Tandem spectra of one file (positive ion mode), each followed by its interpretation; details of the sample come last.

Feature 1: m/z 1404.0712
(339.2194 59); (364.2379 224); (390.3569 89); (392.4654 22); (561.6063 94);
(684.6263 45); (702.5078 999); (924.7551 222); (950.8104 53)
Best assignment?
Ion formula C78H153N2O14P2+; adduct and structure open. This ion alone may not settle the call. Much of the strong signal is not assigned to this ion. Eluted at 57.2 min.

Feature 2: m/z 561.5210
(91.0541 173) C7H7+; (93.0698 483) C7H9+; (95.0854 999) C7H11+; (97.0647 355) C6H9O+; (97.1010 329) C7H13+;
(107.0854 386) C8H11+; (109.1010 492) C8H13+; (111.1166 99) C8H15+; (119.0854 113) C9H11+; (121.1010 524) C9H13+;
(123.1167 190) C9H15+; (135.1167 393) C10H15+; (149.1328 124) C11H17+; (279.2675 441) C19H35O+
What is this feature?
Ion C37H69O3+, likely [M+H]+ of C37H68O3; structure open. Eluted at 57.2 min.

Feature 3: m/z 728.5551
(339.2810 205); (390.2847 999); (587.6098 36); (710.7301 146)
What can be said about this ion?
Tentative composition C41H79NO7P+. Eluted at 57.2 min.

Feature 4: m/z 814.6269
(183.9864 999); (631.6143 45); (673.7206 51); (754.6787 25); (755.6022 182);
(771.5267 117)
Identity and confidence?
Tentative composition C46H89NO8P+. This scan alone may not settle the call. Eluted at 57.2 min.

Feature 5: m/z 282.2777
(95.0855 505) C7H11+; (97.1012 846) C7H13+; (100.0757 361) C5H10NO+; (109.1011 407) C8H13+; (111.0804 281) C7H11O+;
(111.1168 438) C8H15+; (114.0913 509) C6H12NO+; (121.1011 447) C9H13+; (128.1068 343) C7H14NO+; (135.1167 599) C10H15+;
(149.1323 415) C11H17+; (247.2416 634) C18H31+; (265.2522 423) C18H33O+; (282.2789 999) C18H36NO+ precursor
What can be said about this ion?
Tentatively the lipid FA 18:1 amide (C18H35NO, [M+H]+). Eluted at 57.3 min.

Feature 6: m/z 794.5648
(95.0854 31); (184.0730 30); (252.2681 99) C17H34N+; (264.2682 999) C18H34N+; (282.2787 99) C18H36NO+;
(341.3042 28); (368.3877 26); (614.6211 21); (616.6379 31); (632.6338 24);
(653.5490 227) C43H73O4+
Best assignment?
Probably PE 40:5, C45H80NO8P, as [M+H]+. Eluted at 57.3 min.

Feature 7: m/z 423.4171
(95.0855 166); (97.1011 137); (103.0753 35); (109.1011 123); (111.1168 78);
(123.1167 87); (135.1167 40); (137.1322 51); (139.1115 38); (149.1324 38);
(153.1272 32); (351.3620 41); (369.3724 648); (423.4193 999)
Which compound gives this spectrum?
Candidate ion formulas, none certain: C28H55O2+ (score 0.85, explains 100%). Assuming C28H55O2+: peaks explained: 369.3724 C24H49O2+, 351.3620 C24H47O+, 153.1272 C10H17O+, 149.1324 C11H17+, 139.1115 C9H15O+, 137.1322 C10H17+, 135.1167 C10H15+, 123.1167 C9H15+, 111.1168 C8H15+, 109.1011 C8H13+, 103.0753 C5H11O2+, 97.1011 C7H13+, 95.0855 C7H11+. Eluted at 57.6 min.

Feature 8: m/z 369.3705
(95.0854 324) C7H11+; (97.1011 364) C7H13+; (103.0753 686) C5H11O2+; (109.1010 230) C8H13+; (117.0908 304) C6H13O2+;
(121.1010 282) C9H13+; (125.0958 226) C8H13O+; (135.1165 317) C10H15+; (139.1114 263) C9H15O+; (149.1322 283) C11H17+;
(153.1271 202) C10H17O+; (163.1478 198) C12H19+; (229.2156 174) C14H29O2+; (369.3729 999) C24H49O2+ precursor
Which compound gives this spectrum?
Tentative composition C24H49O2+. Class: Fatty Acyls. Eluted at 57.6 min.

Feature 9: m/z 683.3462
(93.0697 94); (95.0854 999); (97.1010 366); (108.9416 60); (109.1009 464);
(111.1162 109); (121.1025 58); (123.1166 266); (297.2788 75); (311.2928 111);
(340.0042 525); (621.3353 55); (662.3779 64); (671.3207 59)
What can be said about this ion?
Low-mass fragments fit 123.1166 C9H15+, 111.1162 C8H15+, 109.1009 C8H13+, 97.1010 C7H13+, 95.0854 C7H11+, 93.0697 C7H9+. Eluted at 57.6 min.

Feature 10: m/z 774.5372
(120.9659 253); (121.1008 28); (145.9974 90) C2H6NNaO3P+; (164.0079 561) C2H8NNaO4P+; (184.0730 58);
(307.2990 128) C21H39O+; (414.2738 71) C20H42NNaO4P+; (445.2680 38); (463.2213 225) C23H37NaO6P+; (611.5385 101);
(633.5202 561) C41H70NaO3+; (651.5311 60); (731.4974 999) C41H73NaO7P+; (774.5388 215) C43H78NNaO7P+ precursor
Which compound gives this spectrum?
Tentative composition C43H78NNaO7P+. This scan alone may not settle the call. Eluted at 57.6 min.

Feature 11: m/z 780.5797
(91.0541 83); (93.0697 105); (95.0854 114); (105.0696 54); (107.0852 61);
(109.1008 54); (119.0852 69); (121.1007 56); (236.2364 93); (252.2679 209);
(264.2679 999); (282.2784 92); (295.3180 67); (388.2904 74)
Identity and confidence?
Low-mass fragments fit 121.1007 C9H13+, 119.0852 C9H11+, 109.1008 C8H13+, 107.0852 C8H11+, 105.0696 C8H9+, 95.0854 C7H11+, 93.0697 C7H9+, 91.0541 C7H7+. Eluted at 57.7 min.

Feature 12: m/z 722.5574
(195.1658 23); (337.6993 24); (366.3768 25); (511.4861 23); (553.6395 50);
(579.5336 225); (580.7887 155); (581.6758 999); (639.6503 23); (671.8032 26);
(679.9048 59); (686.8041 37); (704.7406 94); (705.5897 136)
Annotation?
Tentative composition C39H79NO8P+. What was isolated is the M+2 isotope of that ion. Eluted at 57.8 min.

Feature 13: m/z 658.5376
(293.1807 60); (311.1861 133) C17H27O5+; (313.2158 999) C21H29O2+; (372.3656 26); (385.2310 111);
(623.5427 86); (640.6134 41); (641.5082 468)
Which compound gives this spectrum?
Tentative composition C41H72NO5+. This scan alone may not settle the call. Eluted at 57.8 min.

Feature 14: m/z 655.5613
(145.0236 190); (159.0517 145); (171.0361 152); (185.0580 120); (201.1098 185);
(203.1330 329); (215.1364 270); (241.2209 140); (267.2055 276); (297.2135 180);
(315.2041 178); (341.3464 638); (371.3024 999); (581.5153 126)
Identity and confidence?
Ion formula C43H75O4+; adduct and structure open. This scan alone may not settle the call. Much of the strong signal is not assigned to this ion. Eluted at 57.8 min.

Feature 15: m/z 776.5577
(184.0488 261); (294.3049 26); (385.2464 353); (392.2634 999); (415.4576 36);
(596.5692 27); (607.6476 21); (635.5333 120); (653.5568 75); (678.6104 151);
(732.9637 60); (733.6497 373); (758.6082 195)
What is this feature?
Tentative composition C45H79NO7P+. This scan alone may not settle the call. Eluted at 57.8 min.

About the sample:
Organism: Mus musculus
Acquired on: LTQ Orbitrap Velos
Study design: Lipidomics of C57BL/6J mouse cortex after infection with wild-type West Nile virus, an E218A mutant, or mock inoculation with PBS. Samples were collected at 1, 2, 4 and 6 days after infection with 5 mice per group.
Extract: MPLEx chloroform/methanol, lipid phase
Strain: C57BL/6J
Time: 4 days
Method: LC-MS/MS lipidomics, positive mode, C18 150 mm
Treatment: wild-type West Nile virus
Material: brain cortex
Study: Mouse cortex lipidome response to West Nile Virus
